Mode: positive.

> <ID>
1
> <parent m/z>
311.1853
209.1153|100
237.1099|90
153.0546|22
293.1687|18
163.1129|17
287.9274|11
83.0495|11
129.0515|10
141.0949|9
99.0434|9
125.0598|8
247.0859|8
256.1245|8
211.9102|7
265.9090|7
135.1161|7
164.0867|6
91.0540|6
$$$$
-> Tentative composition C17H27O5+. This scan alone may not settle the call. RT 199 s.

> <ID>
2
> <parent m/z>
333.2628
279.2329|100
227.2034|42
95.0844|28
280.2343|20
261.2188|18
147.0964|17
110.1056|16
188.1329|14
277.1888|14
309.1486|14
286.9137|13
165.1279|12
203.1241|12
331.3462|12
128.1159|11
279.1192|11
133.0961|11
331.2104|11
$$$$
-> Tentative composition C18H37O5+. RT 198 s.

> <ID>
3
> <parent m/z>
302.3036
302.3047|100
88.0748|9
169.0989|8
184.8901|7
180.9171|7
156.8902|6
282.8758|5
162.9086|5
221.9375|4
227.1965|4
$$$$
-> Tentative composition C18H40NO2+. This scan alone may not settle the call. RT 258 s.

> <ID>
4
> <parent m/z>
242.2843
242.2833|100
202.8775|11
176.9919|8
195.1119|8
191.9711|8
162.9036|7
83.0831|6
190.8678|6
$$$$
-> Ion formula C16H36N+; adduct and structure open. RT 269 s.

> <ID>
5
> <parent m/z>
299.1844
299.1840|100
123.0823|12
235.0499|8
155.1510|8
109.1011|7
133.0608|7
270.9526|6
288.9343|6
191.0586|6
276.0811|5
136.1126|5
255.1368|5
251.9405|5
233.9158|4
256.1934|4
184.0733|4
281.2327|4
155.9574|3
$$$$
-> Not annotated. RT 186 s.

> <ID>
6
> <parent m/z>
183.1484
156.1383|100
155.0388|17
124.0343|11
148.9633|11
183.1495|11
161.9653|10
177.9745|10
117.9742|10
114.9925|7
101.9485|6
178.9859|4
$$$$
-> C10H19N2O+; most likely C10H18N2O as [M+H]+. No structure assigned. This scan alone may not settle the call. RT 260 s.
Peak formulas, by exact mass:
156.1383 = C9H18NO+ loss of HCN
183.1495 = precursor

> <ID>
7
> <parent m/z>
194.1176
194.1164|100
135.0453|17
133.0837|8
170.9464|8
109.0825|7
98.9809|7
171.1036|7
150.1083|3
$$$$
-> Tentative composition C11H16NO2+. RT 258 s.

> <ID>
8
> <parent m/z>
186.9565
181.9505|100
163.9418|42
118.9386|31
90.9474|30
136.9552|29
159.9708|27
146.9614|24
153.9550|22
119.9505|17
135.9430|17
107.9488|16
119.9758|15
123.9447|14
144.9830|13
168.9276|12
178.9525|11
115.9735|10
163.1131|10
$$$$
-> Likely inorganic or metal-containing ion. This scan alone may not settle the call. RT 120 s.

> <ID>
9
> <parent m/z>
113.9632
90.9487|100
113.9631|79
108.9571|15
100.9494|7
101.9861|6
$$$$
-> Probably not a sample metabolite as such: iron adduct ion, FeC2H4NO+. This scan alone may not settle the call. RT 138 s.

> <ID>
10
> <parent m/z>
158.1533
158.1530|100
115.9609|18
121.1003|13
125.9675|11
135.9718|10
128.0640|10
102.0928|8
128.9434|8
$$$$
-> Ion formula C9H20NO+; adduct and structure open. This scan alone may not settle the call. RT 179 s.

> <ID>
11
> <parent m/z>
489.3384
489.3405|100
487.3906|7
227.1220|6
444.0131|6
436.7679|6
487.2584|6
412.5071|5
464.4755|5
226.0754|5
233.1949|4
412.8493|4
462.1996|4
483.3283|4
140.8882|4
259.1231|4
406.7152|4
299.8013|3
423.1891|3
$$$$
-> Tentative composition C24H50NaO8+. Another ion of the same compound would help confirm this. RT 238 s.

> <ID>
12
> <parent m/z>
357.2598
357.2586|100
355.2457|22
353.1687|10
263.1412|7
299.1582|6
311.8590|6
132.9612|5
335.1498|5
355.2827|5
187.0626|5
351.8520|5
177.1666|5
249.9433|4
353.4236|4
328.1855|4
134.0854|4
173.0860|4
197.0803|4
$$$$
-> Tentative composition C18H38NaO5+. Another ion of the same compound would help confirm this. RT 244 s.

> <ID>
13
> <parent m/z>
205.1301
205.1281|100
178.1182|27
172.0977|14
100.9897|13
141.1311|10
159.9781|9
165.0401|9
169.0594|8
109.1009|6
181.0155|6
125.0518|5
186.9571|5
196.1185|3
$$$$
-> Neutral losses: HCN to 178.1182. RT 198 s.

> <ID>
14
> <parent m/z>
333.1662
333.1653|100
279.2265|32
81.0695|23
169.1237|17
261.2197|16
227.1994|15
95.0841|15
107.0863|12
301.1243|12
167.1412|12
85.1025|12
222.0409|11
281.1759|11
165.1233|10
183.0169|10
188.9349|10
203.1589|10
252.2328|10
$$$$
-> Tentative composition C17H26NaO5+. Another ion of the same compound would help confirm this. RT 199 s.

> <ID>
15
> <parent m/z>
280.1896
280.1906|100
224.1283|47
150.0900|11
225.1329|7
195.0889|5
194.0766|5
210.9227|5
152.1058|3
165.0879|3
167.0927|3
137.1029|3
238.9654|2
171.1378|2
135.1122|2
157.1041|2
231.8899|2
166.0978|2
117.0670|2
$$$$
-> C16H26NO3+; most likely C16H25NO3 as [M+H]+. No structure assigned. This scan alone may not settle the call. RT 258 s.
Peak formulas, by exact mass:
152.1058 = C9H14NO+
171.1378 = C10H19O2+
195.0889 = C10H13NO3+•
224.1283 = C12H18NO3+ loss of C4H8
280.1906 = precursor

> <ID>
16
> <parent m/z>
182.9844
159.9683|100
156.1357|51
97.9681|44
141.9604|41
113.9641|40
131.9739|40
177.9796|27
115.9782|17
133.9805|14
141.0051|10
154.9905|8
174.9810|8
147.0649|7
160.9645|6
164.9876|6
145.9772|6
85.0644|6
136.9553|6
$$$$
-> Likely inorganic or metal-containing ion. RT 129 s.

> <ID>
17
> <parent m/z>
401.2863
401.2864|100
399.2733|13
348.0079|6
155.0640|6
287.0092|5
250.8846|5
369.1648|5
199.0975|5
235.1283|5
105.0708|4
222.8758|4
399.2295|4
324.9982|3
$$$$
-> Tentative composition C20H42NaO6+. Another ion of the same compound would help confirm this. RT 243 s.

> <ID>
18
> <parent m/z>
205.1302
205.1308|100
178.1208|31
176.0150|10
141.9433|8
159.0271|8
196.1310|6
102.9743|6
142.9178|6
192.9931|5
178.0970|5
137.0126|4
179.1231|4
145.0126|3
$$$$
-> Ion formula C10H18N2NaO+; adduct and structure open. This scan alone may not settle the call. RT 99 s.

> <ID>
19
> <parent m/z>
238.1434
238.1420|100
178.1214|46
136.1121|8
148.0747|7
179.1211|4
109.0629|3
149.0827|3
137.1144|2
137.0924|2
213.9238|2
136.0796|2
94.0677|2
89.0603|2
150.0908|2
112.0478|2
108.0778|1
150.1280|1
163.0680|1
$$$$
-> C13H20NO3+; most likely C13H19NO3 as [M+H]+. No structure assigned. This scan alone may not settle the call. RT 187 s.
Peak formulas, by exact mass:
136.1121 = C9H14N+
148.0747 = C9H10NO+ loss of C4H10O2
178.1214 = C11H16NO+ loss of C2H4O2
238.1420 = precursor

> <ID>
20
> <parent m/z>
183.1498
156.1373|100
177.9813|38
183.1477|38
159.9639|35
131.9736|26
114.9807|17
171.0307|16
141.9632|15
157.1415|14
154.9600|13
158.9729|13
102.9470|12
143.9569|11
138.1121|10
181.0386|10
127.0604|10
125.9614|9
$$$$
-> Ion formula C10H19N2O+; adduct and structure open. This scan alone may not settle the call. Much of the strong signal is not assigned to this ion. RT 233 s.

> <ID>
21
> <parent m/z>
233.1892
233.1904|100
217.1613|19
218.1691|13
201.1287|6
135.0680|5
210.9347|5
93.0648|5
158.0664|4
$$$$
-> Ion formula C16H25O+; adduct and structure open. This scan alone may not settle the call. RT 242 s.

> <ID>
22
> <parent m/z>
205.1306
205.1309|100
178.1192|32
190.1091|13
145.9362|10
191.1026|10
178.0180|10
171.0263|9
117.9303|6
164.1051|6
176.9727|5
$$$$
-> Tentative composition C10H18N2NaO+. This scan alone may not settle the call. RT 230 s.

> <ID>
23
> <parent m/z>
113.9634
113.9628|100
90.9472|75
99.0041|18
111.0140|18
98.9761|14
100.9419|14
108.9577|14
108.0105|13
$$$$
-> Likely inorganic or metal-containing ion. RT 199 s.

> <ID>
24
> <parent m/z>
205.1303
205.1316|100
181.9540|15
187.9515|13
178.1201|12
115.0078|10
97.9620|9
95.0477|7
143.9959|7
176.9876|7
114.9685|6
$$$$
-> Ion formula C10H18N2NaO+; adduct and structure open. Another ion of the same compound would help confirm this. RT 134 s.

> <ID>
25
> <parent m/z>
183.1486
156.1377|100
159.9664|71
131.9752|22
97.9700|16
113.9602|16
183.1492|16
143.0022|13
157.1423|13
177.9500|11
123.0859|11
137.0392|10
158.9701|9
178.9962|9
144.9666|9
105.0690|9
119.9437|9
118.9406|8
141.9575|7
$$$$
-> C10H19N2O+; most likely C10H18N2O as [M+H]+. No structure assigned. Much of the strong signal is not assigned to this ion. RT 196 s.

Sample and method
Instrument: maXis
Run type: blank
Study: AMG 500 09202016
